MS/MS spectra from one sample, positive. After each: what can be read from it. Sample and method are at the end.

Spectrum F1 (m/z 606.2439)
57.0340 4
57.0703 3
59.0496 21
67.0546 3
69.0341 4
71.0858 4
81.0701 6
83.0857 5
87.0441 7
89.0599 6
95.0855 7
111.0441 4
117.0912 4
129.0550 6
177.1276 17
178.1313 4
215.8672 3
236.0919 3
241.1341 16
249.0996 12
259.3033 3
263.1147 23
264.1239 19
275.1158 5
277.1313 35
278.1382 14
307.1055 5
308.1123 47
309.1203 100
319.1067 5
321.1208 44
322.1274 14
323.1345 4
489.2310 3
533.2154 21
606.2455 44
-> By mass alone: 129.0550 C6H9O3+, 95.0855 C7H11+, 89.0599 C4H9O2+, 87.0441 C4H7O2+, 81.0701 C6H9+, 59.0496 C3H7O+. Formula candidates: C32H36N3O9+ (100% of fragment height). RT 532 s.

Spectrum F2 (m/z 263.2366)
57.0705 13 C4H9+
63.0892 4
67.0546 35 C5H7+
69.0701 7 C5H9+
71.0858 10 C5H11+
79.0546 9 C6H7+
81.0701 59 C6H9+
83.0860 7 C6H11+
85.0652 5 C5H9O+
85.1016 6 C6H13+
87.0442 6
88.0456 6
91.0539 6 C7H7+
93.0701 10 C7H9+
95.0855 72 C7H11+
107.0858 14 C8H11+
109.1015 47 C8H13+
119.0857 10 C9H11+
121.1011 12 C9H13+
123.1172 12 C9H15+
133.1011 24 C10H13+
135.1174 9 C10H15+
147.1173 9 C11H15+
149.1328 10 C11H17+
150.1408 6
151.9589 6
161.1327 23 C12H17+
163.1479 10 C12H19+
177.1279 11 C12H17O+ loss of C6H14
245.2265 55 C18H29+ loss of H2O
263.2368 100 C18H31O+ (precursor)
-> The ion is C18H31O+. Likely class: Fatty Acyls. Confidence 1.00. RT 531 s.

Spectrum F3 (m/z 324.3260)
55.0548 24 C4H7+
57.0704 45 C4H9+
67.0546 19 C5H7+
69.0703 62 C5H9+
71.0859 33 C5H11+
75.0263 15
81.0701 38 C6H9+
83.0857 71 C6H11+
85.1014 15 C6H13+
86.0601 11 C4H8NO+
93.0367 20
93.0700 19 C7H9+
95.0856 46 C7H11+
97.0650 19 C6H9O+
97.1012 72 C7H13+
100.0758 21 C5H10NO+
107.0856 17 C8H11+
109.1012 38 C8H13+
111.0808 24 C7H11O+
111.1169 35 C8H15+
114.0914 29 C6H12NO+
121.1012 33 C9H13+
123.1169 15 C9H15+
125.0963 16 C8H13O+
125.1322 10 C9H17+
128.1071 17 C7H14NO+
135.1169 39 C10H15+
139.1116 13 C9H15O+
142.1228 10 C8H16NO+
149.1322 29 C11H17+
163.1478 15 C12H19+
259.8949 10
284.2949 13 C18H38NO+ loss of C3H4
289.2886 37 C21H37+ loss of H2O + NH3
307.2990 38 C21H39O+ loss of NH3
324.3257 100 C21H42NO+ (precursor)
-> Likely the lipid FA 21:1 amide (C21H41NO, [M+H]+). Confidence 0.75. RT 527 s.

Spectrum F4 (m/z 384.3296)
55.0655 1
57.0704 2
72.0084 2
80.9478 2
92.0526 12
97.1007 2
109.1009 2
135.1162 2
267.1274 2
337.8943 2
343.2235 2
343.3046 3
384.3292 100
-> By mass alone: 109.1009 C8H13+, 97.1007 C7H13+, 72.0084 C2H2NO2+, 57.0704 C4H9+. Formula candidates: C23H46NOS+ (50% of fragment height). RT 526 s.

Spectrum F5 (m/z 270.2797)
55.0548 5 C4H7+
56.0072 4
57.0703 12 C4H9+
69.0701 7 C5H9+
70.0658 4 C4H8N+
71.0861 7 C5H11+
79.9868 4
84.0809 5 C5H10N+
85.1012 5 C6H13+
95.0854 6 C7H11+
97.1014 8 C7H13+
223.1601 5
228.2321 25 C14H30NO+ loss of C3H6
229.2359 5
237.1174 5
270.2790 100 C17H36NO+ (precursor)
-> C17H36NO+; most likely C17H35NO as [M+H]+. No structure assigned. Confidence 0.82. RT 524 s.

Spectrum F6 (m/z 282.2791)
55.0548 22 C4H7+
57.0704 35 C4H9+
67.0547 14 C5H7+
69.0703 52 C5H9+
71.0859 22 C5H11+
81.0701 38 C6H9+
83.0857 57 C6H11+
93.0700 14 C7H9+
95.0856 39 C7H11+
97.0648 16 C6H9O+
97.1013 51 C7H13+
100.0758 21 C5H10NO+
107.0857 15 C8H11+
109.1014 23 C8H13+
111.0805 18 C7H11O+
111.1167 24 C8H15+
114.0913 19 C6H12NO+
121.1014 24 C9H13+
123.1165 11 C9H15+
125.0961 12 C8H13O+
135.1170 26 C10H15+
149.1328 21 C11H17+
163.1481 14
208.8838 20
213.8888 16
226.0736 21
231.8996 46
236.8785 18
241.0971 79
241.8839 23
247.2423 32 C18H31+ loss of H2O + NH3
254.9152 13
255.1118 16
259.8942 21
265.2525 21 C18H33O+ loss of NH3
282.2789 100 C18H36NO+ (precursor)
-> The ion is C18H36NO+. Confidence 0.99. RT 530 s.

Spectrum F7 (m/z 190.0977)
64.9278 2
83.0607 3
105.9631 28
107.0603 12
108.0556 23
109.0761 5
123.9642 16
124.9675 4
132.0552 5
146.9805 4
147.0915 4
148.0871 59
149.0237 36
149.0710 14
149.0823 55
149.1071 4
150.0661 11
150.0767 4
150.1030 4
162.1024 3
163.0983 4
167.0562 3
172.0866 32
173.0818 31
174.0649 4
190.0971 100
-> Tentative composition C10H12N3O+. A better scan would help confirm this. RT 522 s.

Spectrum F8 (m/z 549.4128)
59.0496 6 C3H7O+
67.0546 8 C5H7+
68.0578 4
69.0704 6 C5H9+
69.9560 5
71.0858 8 C5H11+
81.0703 16 C6H9+
83.0857 8 C6H11+
93.0702 6 C7H9+
95.0857 27 C7H11+
107.0856 6 C8H11+
109.1013 7 C8H13+
119.0844 5
121.1017 6 C9H13+
267.1568 27 C13H24NaO4+
295.0747 5
376.1645 5
421.3300 5
531.4407 9
549.4108 100 C31H58NaO6+ (precursor)
-> Tentative composition C31H58NaO6+. Confidence 0.59. RT 531 s.

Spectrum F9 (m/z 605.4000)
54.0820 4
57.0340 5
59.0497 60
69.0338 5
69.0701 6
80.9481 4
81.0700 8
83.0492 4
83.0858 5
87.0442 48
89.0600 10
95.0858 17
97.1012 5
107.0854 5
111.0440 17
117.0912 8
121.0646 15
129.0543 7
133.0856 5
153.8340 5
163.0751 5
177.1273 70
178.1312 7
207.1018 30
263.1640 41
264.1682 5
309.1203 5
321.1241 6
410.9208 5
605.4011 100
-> By mass alone: 121.0646 C8H9O+, 117.0912 C6H13O2+, 111.0440 C6H7O2+, 107.0854 C8H11+, 97.1012 C7H13+, 95.0858 C7H11+, 89.0600 C4H9O2+, 87.0442 C4H7O2+, 83.0858 C6H11+, 83.0492 C5H7O+, 81.0700 C6H9+, 69.0701 C5H9+, 69.0338 C4H5O+, 59.0497 C3H7O+, 57.0340 C3H5O+. Formula candidates: C30H57N2O10+ (100% of fragment height). RT 529 s.

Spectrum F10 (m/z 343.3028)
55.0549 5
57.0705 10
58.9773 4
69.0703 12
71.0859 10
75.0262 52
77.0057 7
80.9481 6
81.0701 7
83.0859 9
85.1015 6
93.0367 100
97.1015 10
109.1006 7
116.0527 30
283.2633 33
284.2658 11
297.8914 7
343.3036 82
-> By mass alone: 109.1006 C8H13+, 97.1015 C7H13+, 85.1015 C6H13+, 83.0859 C6H11+, 81.0701 C6H9+, 71.0859 C5H11+, 69.0703 C5H9+, 57.0705 C4H9+, 55.0549 C4H7+. RT 522 s.

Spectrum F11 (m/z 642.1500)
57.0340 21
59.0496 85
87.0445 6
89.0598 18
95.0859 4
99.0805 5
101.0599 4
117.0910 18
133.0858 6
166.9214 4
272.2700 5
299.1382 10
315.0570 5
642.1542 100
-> By mass alone: 133.0858 C6H13O3+, 117.0910 C6H13O2+, 101.0599 C5H9O2+, 99.0805 C6H11O+, 95.0859 C7H11+, 89.0598 C4H9O2+, 87.0445 C4H7O2+, 59.0496 C3H7O+, 57.0340 C3H5O+. Commonly read as 89.0598 (polyethylene glycol unit), though other structures fit. RT 530 s.

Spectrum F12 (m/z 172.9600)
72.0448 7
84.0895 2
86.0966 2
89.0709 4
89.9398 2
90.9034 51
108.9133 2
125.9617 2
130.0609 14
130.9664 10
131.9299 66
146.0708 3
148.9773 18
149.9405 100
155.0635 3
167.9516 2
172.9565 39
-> Likely inorganic or metal-containing ion. Confidence 0.80. RT 527 s.

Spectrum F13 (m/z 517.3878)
81.0701 9 C6H9+
95.0857 15 C7H11+
103.0418 4
499.3731 6
517.3862 100 C32H53O5+ (precursor)
-> Tentative composition C32H53O5+. A better scan would help confirm this. Confidence 0.68. RT 527 s.

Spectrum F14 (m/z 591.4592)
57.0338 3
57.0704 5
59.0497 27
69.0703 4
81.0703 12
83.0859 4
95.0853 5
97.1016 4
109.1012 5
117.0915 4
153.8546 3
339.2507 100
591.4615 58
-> By mass alone: 95.0853 C7H11+, 81.0703 C6H9+, 59.0497 C3H7O+. Formula candidates: C34H64NaO6+ (95% of fragment height). RT 528 s.

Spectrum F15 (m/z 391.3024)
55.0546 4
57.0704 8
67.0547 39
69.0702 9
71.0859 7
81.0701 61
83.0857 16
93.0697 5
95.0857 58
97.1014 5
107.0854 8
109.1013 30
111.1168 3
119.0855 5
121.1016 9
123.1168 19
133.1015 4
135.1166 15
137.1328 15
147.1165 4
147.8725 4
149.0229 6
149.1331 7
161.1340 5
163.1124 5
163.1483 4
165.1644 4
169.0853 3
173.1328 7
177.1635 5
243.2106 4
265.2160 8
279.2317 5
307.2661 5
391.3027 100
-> By mass alone: 173.1328 C13H17+, 165.1644 C12H21+, 163.1483 C12H19+, 163.1124 C11H15O+, 149.1331 C11H17+, 147.1165 C11H15+, 137.1328 C10H17+, 135.1166 C10H15+, 133.1015 C10H13+, 123.1168 C9H15+, 121.1016 C9H13+, 119.0855 C9H11+, 111.1168 C8H15+, 109.1013 C8H13+, 107.0854 C8H11+, 97.1014 C7H13+, 95.0857 C7H11+, 93.0697 C7H9+, 83.0857 C6H11+, 81.0701 C6H9+, 71.0859 C5H11+, 69.0702 C5H9+, 67.0547 C5H7+, 57.0704 C4H9+, 55.0546 C4H7+. Formula candidates: C25H43OS+ (90% of fragment height). RT 528 s.

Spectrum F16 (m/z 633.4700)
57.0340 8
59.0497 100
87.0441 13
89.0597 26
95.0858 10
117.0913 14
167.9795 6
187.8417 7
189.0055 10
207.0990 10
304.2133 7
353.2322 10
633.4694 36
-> By mass alone: 117.0913 C6H13O2+, 95.0858 C7H11+, 89.0597 C4H9O2+, 87.0441 C4H7O2+, 59.0497 C3H7O+, 57.0340 C3H5O+. Commonly read as 89.0597 (polyethylene glycol unit), though other structures fit. RT 523 s.

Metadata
Sample origin: Mus musculus
Mass spectrometer: Q Exactive
Method: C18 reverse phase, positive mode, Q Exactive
Treatment: sleep deprivation
Material: serum
Strain: C57BL/6N
Extract: methanol-water (4:1)
Title: ONR Primary - plasma
Repository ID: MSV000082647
